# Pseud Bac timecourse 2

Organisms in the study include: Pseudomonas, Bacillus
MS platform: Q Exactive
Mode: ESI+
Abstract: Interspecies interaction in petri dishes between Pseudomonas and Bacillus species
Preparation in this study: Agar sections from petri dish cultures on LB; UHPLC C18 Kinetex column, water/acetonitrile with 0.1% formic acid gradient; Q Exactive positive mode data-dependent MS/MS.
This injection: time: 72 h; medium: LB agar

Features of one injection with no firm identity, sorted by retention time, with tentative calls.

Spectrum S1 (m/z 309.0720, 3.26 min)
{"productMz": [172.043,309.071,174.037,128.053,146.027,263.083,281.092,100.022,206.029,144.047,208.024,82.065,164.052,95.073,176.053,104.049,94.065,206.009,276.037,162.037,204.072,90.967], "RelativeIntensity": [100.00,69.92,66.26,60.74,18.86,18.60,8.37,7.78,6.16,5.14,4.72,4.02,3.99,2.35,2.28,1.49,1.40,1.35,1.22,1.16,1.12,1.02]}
[M+H]+ of C14H16N2O2S2; best candidate, uncertain: CN1C(C(=O)O)CSC1C1CSC(c2ccccc2)=N1.
Assigned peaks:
m/z 82.065 C5H8N+
m/z 100.022 C4H6NS+
m/z 128.053 C6H10NS+
m/z 144.047 C6H10NOS+
m/z 146.027 C5H8NO2S+
m/z 172.043 C7H10NO2S+
m/z 174.037 C10H8NS+
m/z 309.071 C14H17N2O2S2+ (precursor)
Chance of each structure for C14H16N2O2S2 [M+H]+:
CN1C(C(=O)O)CSC1C1CSC(c2ccccc2)=N1, p=60%
none of these, p=40%

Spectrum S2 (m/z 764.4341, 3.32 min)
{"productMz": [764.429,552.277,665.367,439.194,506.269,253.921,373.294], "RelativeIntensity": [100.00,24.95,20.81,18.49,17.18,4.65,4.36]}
[M+Na]+ of C38H59N7O8; a weak lead is CCC(C)C(NC(=O)C(NC(=O)C1CCCN1C(=O)C(Cc1ccccc1)NC(=O)C1CCCN1C(=O)CN)C(C)CC)C(=O)NC(C(=O)O)C(C)C or something close to it.
Assigned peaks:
m/z 506.269 C21H37N7NaO6+
m/z 764.429 C38H59N7NaO8+ (precursor)
Chance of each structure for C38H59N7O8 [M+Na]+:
CCC(C)C(NC(=O)C(NC(=O)C1CCCN1C(=O)C(Cc1ccccc1)NC(=O)C1CCCN1C(=O)CN)C(C)CC)C(=O)NC(C(=O)O)C(C)C, p=34%
CCC(C)C(NC(=O)C1CCCN1C(=O)C(Cc1ccccc1)NC(=O)C1CCCN1C(=O)CN)C(=O)NC(CC(C)C)C(=O)NC(C(=O)O)C(C)C, p=16%
none of these, p=50%

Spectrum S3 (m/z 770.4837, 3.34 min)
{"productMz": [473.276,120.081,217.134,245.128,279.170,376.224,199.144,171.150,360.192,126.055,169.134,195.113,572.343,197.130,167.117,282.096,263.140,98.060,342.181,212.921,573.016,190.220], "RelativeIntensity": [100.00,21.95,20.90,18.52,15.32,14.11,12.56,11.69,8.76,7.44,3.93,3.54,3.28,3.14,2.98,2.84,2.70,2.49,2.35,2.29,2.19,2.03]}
C40H64N7O8+; most likely C40H63N7O8 as [M+H]+. No structure assigned.
Assigned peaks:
m/z 120.081 C8H10N+
m/z 126.055 C6H8NO2+
m/z 171.150 C9H19N2O+
m/z 199.144 C10H19N2O2+
m/z 217.134 C13H17N2O+
m/z 245.128 C14H17N2O2+
m/z 279.170 C15H23N2O3+
m/z 473.276 C25H37N4O5+
Chance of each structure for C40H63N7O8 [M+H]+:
CC(C)CC(NC(=O)C(Cc1ccccc1)NC(=O)C1CCCN1C(=O)C1CCCN1C(=O)C(NC(=O)C(NC(=O)C(N)C(C)C)C(C)C)C(C)C)C(=O)O (in silico), p=14%
none of these, p=86%

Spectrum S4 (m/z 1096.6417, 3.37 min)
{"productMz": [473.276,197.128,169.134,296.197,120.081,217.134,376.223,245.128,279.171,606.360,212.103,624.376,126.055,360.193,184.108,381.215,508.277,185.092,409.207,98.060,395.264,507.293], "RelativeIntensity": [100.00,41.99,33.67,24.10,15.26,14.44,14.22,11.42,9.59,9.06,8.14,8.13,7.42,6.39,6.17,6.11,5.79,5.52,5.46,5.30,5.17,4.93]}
Best ion formula, uncertain: C54H86N11O13+.
Assigned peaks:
m/z 98.060 C5H8NO+
m/z 120.081 C8H10N+
m/z 126.055 C6H8NO2+
m/z 169.134 C9H17N2O+
m/z 184.108 C8H14N3O2+
m/z 185.092 C8H13N2O3+
m/z 197.128 C10H17N2O2+
m/z 212.103 C9H14N3O3+
m/z 217.134 C13H17N2O+
m/z 245.128 C14H17N2O2+
m/z 279.171 C15H23N2O3+
m/z 296.197 C15H26N3O3+
m/z 376.223 C20H30N3O4+

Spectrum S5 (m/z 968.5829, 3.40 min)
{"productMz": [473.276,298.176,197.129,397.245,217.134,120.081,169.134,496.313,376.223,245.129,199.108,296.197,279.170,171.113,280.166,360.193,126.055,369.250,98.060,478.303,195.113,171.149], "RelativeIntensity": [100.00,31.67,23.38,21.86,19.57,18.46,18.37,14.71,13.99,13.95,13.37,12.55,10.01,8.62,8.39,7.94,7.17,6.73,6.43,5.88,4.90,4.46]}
[M+H]+ of C49H77N9O11; a weak lead is CC(C)CC(NC(=O)C(Cc1ccccc1)NC(=O)C1CCCN1C(=O)C1CCCN1C(=O)C(NC(=O)C(NC(=O)C(NC(=O)C1CCCN1C(=O)C(N)C(C)O)C(C)C)C(C)C)C(C)C)C(=O)O or something close to it.
Assigned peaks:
m/z 98.060 C5H8NO+
m/z 120.081 C8H10N+
m/z 126.055 C6H8NO2+
m/z 169.134 C9H17N2O+
m/z 171.113 C8H15N2O2+
m/z 171.149 C9H19N2O+
m/z 195.113 C10H15N2O2+
m/z 197.129 C10H17N2O2+
m/z 199.108 C9H15N2O3+
m/z 217.134 C13H17N2O+
m/z 245.129 C14H17N2O2+
m/z 279.170 C15H23N2O3+
m/z 280.166 C14H22N3O3+
m/z 296.197 C15H26N3O3+
m/z 298.176 C14H24N3O4+
Chance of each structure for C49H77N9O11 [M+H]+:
CC(C)CC(NC(=O)C(Cc1ccccc1)NC(=O)C1CCCN1C(=O)C1CCCN1C(=O)C(NC(=O)C(NC(=O)C(NC(=O)C1CCCN1C(=O)C(N)C(C)O)C(C)C)C(C)C)C(C)C)C(=O)O, p=29%
none of these, p=71%

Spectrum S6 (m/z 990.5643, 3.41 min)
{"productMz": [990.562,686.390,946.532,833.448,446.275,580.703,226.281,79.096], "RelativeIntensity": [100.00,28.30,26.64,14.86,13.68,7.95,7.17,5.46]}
[M+Na]+ of C49H77N9O11; a weak lead is CC(C)CC(NC(=O)C(Cc1ccccc1)NC(=O)C1CCCN1C(=O)C1CCCN1C(=O)C(NC(=O)C(NC(=O)C(NC(=O)C1CCCN1C(=O)C(N)C(C)O)C(C)C)C(C)C)C(C)C)C(=O)O or something close to it. This scan alone may not settle the call.
Chance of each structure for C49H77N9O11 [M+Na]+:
CC(C)CC(NC(=O)C(Cc1ccccc1)NC(=O)C1CCCN1C(=O)C1CCCN1C(=O)C(NC(=O)C(NC(=O)C(NC(=O)C1CCCN1C(=O)C(N)C(C)O)C(C)C)C(C)C)C(C)C)C(=O)O, p=15%
none of these, p=85%

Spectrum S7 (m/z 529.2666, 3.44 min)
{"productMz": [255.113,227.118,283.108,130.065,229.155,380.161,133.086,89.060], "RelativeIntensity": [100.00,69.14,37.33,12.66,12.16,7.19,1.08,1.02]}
C27H37N4O7+; most likely C27H36N4O7 as [M+H]+. No structure assigned. This ion alone may not settle the call.
Assigned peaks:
m/z 130.065 C9H8N+
m/z 227.118 C14H15N2O+
m/z 229.155 C11H21N2O3+
m/z 255.113 C15H15N2O2+
m/z 283.108 C16H15N2O3+
m/z 380.161 C21H22N3O4+

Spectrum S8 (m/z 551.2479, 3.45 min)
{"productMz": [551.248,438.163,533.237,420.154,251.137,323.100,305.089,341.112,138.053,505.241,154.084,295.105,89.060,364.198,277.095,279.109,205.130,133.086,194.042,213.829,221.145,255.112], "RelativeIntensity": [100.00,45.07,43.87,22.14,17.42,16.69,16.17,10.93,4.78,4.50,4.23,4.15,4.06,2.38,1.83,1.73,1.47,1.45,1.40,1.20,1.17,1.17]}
C27H36N4NaO7+; most likely C27H36N4O7 as [M+Na]+. No structure assigned.
Assigned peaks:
m/z 138.053 C5H9NNaO2+
m/z 154.084 C6H13NNaO2+
m/z 251.137 C11H20N2NaO3+
m/z 277.095 C15H14N2NaO2+
m/z 323.100 C16H16N2NaO4+
m/z 341.112 C16H18N2NaO5+
m/z 420.154 C21H23N3NaO5+
m/z 438.163 C21H25N3NaO6+
m/z 505.241 C26H34N4NaO5+
m/z 533.237 C27H34N4NaO6+
m/z 551.248 C27H36N4NaO7+ (precursor)

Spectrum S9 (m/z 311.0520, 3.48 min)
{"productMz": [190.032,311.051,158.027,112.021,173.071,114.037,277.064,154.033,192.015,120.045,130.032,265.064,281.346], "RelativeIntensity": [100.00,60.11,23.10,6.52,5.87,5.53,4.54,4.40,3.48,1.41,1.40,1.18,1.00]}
Likely O=C(O)C1CSC(C2CSC(c3ccccc3O)=N2)N1 (C13H14N2O3S2, [M+H]+).
Assigned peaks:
m/z 112.021 C5H6NS+
m/z 114.037 C5H8NS+
m/z 154.033 C7H8NOS+
m/z 158.027 C6H8NO2S+
m/z 173.071 C10H9N2O+
m/z 190.032 C10H8NOS+
m/z 277.064 C13H13N2O3S+
m/z 311.051 C13H15N2O3S2+ (precursor)
Chance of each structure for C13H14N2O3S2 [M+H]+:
O=C(O)C1CSC(C2CSC(c3ccccc3O)=N2)N1, p=76%
none of these, p=24%

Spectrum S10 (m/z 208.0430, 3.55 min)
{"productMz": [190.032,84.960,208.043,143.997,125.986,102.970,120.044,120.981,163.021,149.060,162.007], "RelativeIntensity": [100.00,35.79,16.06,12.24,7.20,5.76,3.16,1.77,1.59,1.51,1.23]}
[M+H]+ of C10H9NO2S; a weak lead is Aeruginol, OCc1csc(-c2ccccc2O)n1 or something close to it. Likely class: Azoles.
Assigned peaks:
m/z 190.032 C10H8NOS+
m/z 208.043 C10H10NO2S+ (precursor)
Chance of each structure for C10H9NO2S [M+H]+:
Aeruginol, OCc1csc(-c2ccccc2O)n1, p=25%
4-[4-(hydroxymethyl)-1,3-thiazol-2-yl]phenol, OCc1csc(-c2ccc(O)cc2)n1, p=10%
none of these, p=65%

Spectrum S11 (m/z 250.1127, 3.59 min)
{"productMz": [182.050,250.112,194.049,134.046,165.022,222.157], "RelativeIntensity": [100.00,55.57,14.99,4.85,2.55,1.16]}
[M+H]+ of C11H15N5S; best candidate, uncertain: N-(3-methylbut-2-enyl)-2-methylsulfanyl-7H-purin-6-amine, CSc1nc(NCC=C(C)C)c2[nH]cnc2n1.
Assigned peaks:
m/z 134.046 C5H4N5+
m/z 182.050 C6H8N5S+
m/z 194.049 C7H8N5S+
m/z 250.112 C11H16N5S+ (precursor)
Chance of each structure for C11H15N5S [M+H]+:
N-(3-methylbut-2-enyl)-2-methylsulfanyl-7H-purin-6-amine, CSc1nc(NCC=C(C)C)c2[nH]cnc2n1, p=61%
none of these, p=39%

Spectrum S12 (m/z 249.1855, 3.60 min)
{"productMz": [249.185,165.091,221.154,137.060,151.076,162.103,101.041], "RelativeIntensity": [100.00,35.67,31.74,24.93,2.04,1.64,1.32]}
C16H25O2+; most likely C16H24O2 as [M+H]+. No structure assigned.
Assigned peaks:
m/z 137.060 C8H9O2+
m/z 151.076 C9H11O2+
m/z 165.091 C10H13O2+
m/z 221.154 C14H21O2+
m/z 249.185 C16H25O2+ (precursor)
Chance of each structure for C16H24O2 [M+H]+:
2-hexyl-6-methoxy-4-prop-2-enylphenol, C=CCc1cc(CCCCCC)c(O)c(OC)c1, p=28%
3-hexyl-2-methoxy-4-prop-2-enylphenol, C=CCc1ccc(O)c(OC)c1CCCCCC, p=4%
none of these, p=68%

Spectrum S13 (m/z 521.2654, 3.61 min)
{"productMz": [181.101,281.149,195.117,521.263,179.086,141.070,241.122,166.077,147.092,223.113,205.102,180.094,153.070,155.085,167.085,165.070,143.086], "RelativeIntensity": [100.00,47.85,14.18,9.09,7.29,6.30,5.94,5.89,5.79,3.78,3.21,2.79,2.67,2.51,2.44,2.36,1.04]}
Candidate ion formulas, none certain: C30H37N2O6+, score 0.55. Under C30H37N2O6+: fragment formulas: 281.149 C14H21N2O4+, 241.122 C16H17O2+, 195.117 C15H15+, 181.101 C14H13+, 179.086 C14H11+, 147.092 C9H11N2+, 141.070 C11H9+.

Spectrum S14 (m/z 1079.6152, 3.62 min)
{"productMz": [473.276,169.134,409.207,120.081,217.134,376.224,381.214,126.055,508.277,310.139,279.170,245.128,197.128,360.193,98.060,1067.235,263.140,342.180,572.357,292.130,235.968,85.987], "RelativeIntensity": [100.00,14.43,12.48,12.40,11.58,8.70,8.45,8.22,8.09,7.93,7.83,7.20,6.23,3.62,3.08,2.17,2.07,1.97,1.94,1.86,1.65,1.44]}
By mass alone: 169.134 C9H17N2O+, 120.081 C8H10N+.

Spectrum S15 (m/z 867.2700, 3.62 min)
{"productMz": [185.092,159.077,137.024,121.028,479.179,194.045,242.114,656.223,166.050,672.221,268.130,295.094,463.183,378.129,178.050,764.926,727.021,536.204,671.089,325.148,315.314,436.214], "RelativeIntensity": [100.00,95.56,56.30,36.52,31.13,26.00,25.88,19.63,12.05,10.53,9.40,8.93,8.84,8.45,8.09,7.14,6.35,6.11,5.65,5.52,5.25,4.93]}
Best ion formula, uncertain: C39H43N6O17+.
Assigned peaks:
m/z 121.028 C7H5O2+
m/z 137.024 C7H5O3+
m/z 159.077 C6H11N2O3+
m/z 166.050 C8H8NO3+
m/z 178.050 C9H8NO3+
m/z 185.092 C8H13N2O3+
m/z 194.045 C9H8NO4+
m/z 242.114 C10H16N3O4+
m/z 268.130 C12H18N3O4+
m/z 672.221 C35H34N3O11+
Chance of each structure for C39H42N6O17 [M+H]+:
CC1OC(=O)C(NC(=O)CNC(=O)c2cccc(O)c2O)C(C)OC(=O)C(NC(=O)CNC(=O)c2cccc(O)c2O)C(C)OC(=O)C1NC(=O)CNC(=O)c1ccccc1O (in silico), p=6%
CC=C(NC(=O)CNC(=O)c1cccc(O)c1O)C(=O)OC(C)C(NC(=O)CNC(=O)c1cccc(O)c1O)C(=O)OC(C)C(NC(=O)CNC(=O)c1ccccc1O)C(=O)O (in silico), p=6%
none of these, p=88%
